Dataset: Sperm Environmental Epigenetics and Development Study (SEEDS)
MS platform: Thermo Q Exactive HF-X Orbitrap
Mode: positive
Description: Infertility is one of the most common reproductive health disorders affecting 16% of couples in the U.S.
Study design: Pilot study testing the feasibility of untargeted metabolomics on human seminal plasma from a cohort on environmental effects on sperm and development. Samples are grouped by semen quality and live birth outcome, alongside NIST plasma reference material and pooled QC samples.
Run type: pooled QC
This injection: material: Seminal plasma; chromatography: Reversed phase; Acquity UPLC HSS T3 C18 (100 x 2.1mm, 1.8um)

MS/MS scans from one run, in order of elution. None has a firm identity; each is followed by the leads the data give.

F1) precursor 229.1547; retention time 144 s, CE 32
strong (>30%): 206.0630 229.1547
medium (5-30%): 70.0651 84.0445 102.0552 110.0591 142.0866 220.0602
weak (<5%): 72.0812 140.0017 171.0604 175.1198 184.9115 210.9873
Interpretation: The ion is C11H21N2O3+. A better scan would help confirm this. The spectrum may be mixed.

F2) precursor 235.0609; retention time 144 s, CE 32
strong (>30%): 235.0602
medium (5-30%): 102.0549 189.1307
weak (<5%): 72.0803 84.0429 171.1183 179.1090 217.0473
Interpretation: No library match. No confident formula. Low-mass fragments fit 102.0549 C4H8NO2+.

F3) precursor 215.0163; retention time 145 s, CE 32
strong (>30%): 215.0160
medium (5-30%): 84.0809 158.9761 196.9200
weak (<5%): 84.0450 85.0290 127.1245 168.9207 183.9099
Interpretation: Likely inorganic or metal-containing ion. A better scan would help confirm this.

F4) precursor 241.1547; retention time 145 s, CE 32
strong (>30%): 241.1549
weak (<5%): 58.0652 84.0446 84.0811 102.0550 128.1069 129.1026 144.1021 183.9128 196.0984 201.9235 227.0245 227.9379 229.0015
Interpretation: Tentative composition C12H21N2O3+.

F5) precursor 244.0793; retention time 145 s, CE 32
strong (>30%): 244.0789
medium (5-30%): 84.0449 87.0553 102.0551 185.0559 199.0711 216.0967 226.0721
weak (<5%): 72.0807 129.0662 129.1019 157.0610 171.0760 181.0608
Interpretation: Tentative composition C8H15NNaO6+.

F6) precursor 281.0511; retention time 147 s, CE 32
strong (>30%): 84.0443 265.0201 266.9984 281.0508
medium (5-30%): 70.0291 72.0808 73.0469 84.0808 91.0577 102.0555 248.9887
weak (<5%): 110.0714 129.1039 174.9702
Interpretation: Likely siloxane background ion. The spectrum may be mixed.

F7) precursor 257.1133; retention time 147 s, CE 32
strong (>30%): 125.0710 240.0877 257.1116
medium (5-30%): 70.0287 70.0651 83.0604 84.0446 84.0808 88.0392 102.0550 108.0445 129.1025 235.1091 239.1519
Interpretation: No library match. Candidate ion formulas, none certain: C11H17N2O5+ 0.83. If right, neutral C11H16N2O5, [M+H]+. Assuming C11H17N2O5+: assigned ions: 240.0877 C11H14NO5+, 129.1025 C6H13N2O+, 125.0710 C6H9N2O+, 108.0445 C6H6NO+, 102.0550 C4H8NO2+, 88.0392 C3H6NO2+, 84.0808 C5H10N+, 84.0446 C4H6NO+, 83.0604 C4H7N2+, 70.0651 C4H8N+, 70.0287 C3H4NO+. Neutral losses: NH3 to 240.0877, C5H8O4 to 125.0710. The spectrum may be mixed.

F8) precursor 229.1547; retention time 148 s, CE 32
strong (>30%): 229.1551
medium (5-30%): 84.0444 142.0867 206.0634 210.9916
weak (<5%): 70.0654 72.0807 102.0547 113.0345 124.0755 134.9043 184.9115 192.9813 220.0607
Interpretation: The ion is C11H21N2O3+. A better scan would help confirm this. The spectrum may be mixed.

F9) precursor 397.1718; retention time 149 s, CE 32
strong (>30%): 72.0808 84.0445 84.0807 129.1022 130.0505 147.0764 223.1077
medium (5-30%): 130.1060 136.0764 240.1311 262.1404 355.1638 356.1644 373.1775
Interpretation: Tentatively Ser-Tyr-Gln, NC(=O)CCC(NC(=O)C(Cc1ccc(O)cc1)NC(=O)C(N)CO)C(=O)O or a related isomer (C17H24N4O7, [M+H]+). The spectrum may be mixed.
Fragment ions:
72.0808 = C4H10N+
84.0445 = C4H6NO+
84.0807 = C5H10N+
129.1022 = C6H13N2O+
130.0505 = C5H8NO3+
136.0764 = C8H10NO+
147.0764 = C5H11N2O3+
223.1077 = C11H15N2O3+ loss of C6H10N2O4
262.1404 = C10H20N3O5+ loss of C7H5NO2

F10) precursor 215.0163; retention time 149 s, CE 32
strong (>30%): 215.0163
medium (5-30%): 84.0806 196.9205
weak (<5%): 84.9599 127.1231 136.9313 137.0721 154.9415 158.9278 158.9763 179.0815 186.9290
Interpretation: Likely metal adduct ion.

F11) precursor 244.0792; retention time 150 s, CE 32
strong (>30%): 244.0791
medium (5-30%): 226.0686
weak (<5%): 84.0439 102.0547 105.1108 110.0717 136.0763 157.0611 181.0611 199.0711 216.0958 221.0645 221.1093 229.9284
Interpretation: C8H15NNaO6+; most likely C8H15NO6 as [M+Na]+. No structure assigned.

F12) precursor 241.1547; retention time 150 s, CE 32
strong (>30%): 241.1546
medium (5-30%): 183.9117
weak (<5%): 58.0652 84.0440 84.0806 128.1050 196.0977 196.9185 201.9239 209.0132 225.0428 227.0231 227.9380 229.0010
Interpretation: Tentative composition C12H21N2O3+. A better scan would help confirm this.

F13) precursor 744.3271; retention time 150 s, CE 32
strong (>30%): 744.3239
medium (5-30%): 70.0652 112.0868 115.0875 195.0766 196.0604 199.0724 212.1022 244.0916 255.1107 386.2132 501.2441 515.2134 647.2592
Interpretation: C28H46N11O13+; most likely C28H45N11O13 as [M+H]+. No structure assigned. Likely class: Polypeptides. A better scan would help confirm this.
Fragment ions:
70.0652 = C4H8N+
112.0868 = C5H10N3+
115.0875 = C5H11N2O+
195.0766 = C9H11N2O3+
196.0604 = C9H10NO4+
244.0916 = C7H12N6O4+•
255.1107 = C11H11N8+
744.3239 = precursor
Ranked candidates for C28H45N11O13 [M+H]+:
N=C(N)NCCCC(NC(=O)C(CC(=O)O)NC(=O)C(CCC(=O)O)NC(=O)C(N)CC(N)=O)C(=O)NC(CC(N)=O)C(=O)N1CCCC1C(=O)O (in silico) 12%
none of these 88%

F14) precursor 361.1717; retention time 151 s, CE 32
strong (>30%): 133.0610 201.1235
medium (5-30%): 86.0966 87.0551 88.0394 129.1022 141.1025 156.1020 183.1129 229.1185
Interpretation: C14H25N4O7+; most likely C14H24N4O7 as [M+H]+. No structure assigned. Likely class: Polypeptides.
Fragment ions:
86.0966 = C5H12N+
87.0551 = C3H7N2O+
88.0394 = C3H6NO2+
129.1022 = C6H13N2O+
133.0610 = C4H9N2O3+
141.1025 = C7H13N2O+
156.1020 = C8H14NO2+
183.1129 = C9H15N2O2+ loss of C5H10N2O5
201.1235 = C9H17N2O3+ loss of C5H8N2O4
229.1185 = C10H17N2O4+ loss of C4H8N2O3
Ranked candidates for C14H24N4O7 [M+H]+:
Asp-Leu-Asn, CC(C)CC(NC(=O)C(N)CC(=O)O)C(=O)NC(CC(N)=O)C(=O)O 15%
none of these 85%

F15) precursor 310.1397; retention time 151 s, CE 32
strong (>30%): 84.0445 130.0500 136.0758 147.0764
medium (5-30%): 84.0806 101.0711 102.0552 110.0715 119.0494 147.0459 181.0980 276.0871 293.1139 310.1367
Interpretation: [M+H]+ of C14H19N3O5; probably tyrosylglutamine, NC(=O)CCC(NC(=O)C(N)Cc1ccc(O)cc1)C(=O)O or a near isomer. Likely class: Carboxylic acids and derivatives. The spectrum may be mixed.
Fragment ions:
84.0445 = C4H6NO+
84.0806 = C5H10N+
101.0711 = C4H9N2O+
102.0552 = C4H8NO2+
110.0715 = C5H8N3+
119.0494 = C8H7O+ loss of C6H13N3O4
130.0500 = C5H8NO3+ loss of C9H12N2O2
136.0758 = C8H10NO+ loss of C6H10N2O4
147.0764 = C5H11N2O3+ loss of C9H9NO2
181.0980 = C9H13N2O2+ loss of C5H7NO3
293.1139 = C14H17N2O5+ loss of NH3
310.1367 = precursor
Ranked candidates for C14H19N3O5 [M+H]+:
tyrosylglutamine, NC(=O)CCC(NC(=O)C(N)Cc1ccc(O)cc1)C(=O)O 77%
none of these 23%

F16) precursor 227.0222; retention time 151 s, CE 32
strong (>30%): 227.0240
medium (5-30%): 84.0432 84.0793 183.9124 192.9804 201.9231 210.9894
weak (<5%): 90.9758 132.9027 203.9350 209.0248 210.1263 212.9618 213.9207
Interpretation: Likely inorganic or metal-containing ion.

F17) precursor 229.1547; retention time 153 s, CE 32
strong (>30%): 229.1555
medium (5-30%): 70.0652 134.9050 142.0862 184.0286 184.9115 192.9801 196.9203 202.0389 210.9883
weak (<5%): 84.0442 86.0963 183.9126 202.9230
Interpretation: The ion is C11H21N2O3+. A better scan would help confirm this. The spectrum may be mixed.

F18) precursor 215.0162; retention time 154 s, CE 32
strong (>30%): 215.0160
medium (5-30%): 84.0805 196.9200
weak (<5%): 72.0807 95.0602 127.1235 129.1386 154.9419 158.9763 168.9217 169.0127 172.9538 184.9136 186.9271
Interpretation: Likely inorganic or metal-containing ion. A better scan would help confirm this.

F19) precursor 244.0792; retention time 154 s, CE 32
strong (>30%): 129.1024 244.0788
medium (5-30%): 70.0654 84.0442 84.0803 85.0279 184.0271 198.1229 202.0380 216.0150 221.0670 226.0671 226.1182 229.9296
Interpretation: The ion is C8H15NNaO6+. A better scan would help confirm this. The spectrum may be mixed.

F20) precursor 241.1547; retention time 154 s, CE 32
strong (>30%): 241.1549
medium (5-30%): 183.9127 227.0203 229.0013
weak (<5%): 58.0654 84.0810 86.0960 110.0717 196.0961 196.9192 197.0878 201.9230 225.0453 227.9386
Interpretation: Tentative composition C12H21N2O3+. A better scan would help confirm this.

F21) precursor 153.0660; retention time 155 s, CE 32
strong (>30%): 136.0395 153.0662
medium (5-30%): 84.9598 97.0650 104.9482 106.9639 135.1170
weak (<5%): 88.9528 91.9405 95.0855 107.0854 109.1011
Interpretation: [M+H]+ of C7H8N2O2, probably N1-Methyl-4-pyridone-3-carboxamide, Cn1ccc(=O)c(C(N)=O)c1. The spectrum may be mixed.
Fragment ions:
97.0650 = C6H9O+ loss of CN2O
136.0395 = C7H6NO2+ loss of NH3
153.0662 = precursor
Ranked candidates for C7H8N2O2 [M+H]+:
N1-Methyl-4-pyridone-3-carboxamide, Cn1ccc(=O)c(C(N)=O)c1 72%
none of these 28%

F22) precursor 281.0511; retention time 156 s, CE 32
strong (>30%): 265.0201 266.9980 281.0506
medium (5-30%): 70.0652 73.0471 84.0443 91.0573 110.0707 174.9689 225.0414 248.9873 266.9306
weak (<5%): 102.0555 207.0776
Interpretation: Likely siloxane background ion.

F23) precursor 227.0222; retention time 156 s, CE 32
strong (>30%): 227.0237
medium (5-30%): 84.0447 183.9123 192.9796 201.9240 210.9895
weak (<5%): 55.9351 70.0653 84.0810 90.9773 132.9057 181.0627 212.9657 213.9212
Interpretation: Likely metal adduct ion.

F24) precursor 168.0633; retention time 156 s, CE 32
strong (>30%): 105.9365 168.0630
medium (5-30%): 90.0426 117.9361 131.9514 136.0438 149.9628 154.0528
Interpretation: Likely inorganic or metal-containing ion. A better scan would help confirm this.

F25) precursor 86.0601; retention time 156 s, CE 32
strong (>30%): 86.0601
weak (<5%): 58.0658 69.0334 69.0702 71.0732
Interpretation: The ion is C4H8NO+. A better scan would help confirm this.

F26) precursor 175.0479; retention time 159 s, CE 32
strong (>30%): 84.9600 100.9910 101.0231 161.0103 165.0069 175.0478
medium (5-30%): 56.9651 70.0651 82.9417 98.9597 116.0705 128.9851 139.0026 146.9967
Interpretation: The ion is C7H8N2NaO2+. Another ion of the same compound would help confirm this. Some main peaks are unassigned, so the spectrum may be mixed.

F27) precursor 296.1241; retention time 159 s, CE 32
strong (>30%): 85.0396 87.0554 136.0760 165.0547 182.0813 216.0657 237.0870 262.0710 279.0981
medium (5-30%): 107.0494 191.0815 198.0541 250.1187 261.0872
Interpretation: The ion is C13H18N3O5+. Likely class: Carboxylic acids and derivatives. The spectrum may be mixed.
Fragment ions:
85.0396 = C3H5N2O+
87.0554 = C3H7N2O+
107.0494 = C7H7O+ loss of C6H11N3O4
136.0760 = C8H10NO+ loss of C5H8N2O4
165.0547 = C9H9O3+ loss of C4H9N3O2
182.0813 = C9H12NO3+ loss of C4H6N2O2
191.0815 = C10H11N2O2+ loss of C3H7NO3
198.0541 = C12H8NO2+ loss of CH10N2O3
216.0657 = C12H10NO3+ loss of CH8N2O2
237.0870 = C11H13N2O4+ loss of C2H5NO
250.1187 = C12H16N3O3+ loss of CH2O2
261.0872 = C13H13N2O4+ loss of H2O + NH3
279.0981 = C13H15N2O5+ loss of NH3

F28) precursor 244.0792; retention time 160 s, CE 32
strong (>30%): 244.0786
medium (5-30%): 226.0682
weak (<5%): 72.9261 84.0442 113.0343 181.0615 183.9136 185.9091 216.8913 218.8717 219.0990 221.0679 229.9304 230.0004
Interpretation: C8H15NNaO6+; most likely C8H15NO6 as [M+Na]+. No structure assigned.

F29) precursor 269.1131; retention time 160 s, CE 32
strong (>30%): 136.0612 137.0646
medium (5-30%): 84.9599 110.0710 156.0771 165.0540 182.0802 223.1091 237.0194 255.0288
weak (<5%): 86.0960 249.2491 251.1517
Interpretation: The ion is C12H17N2O5+. A better scan would help confirm this. The spectrum may be mixed.
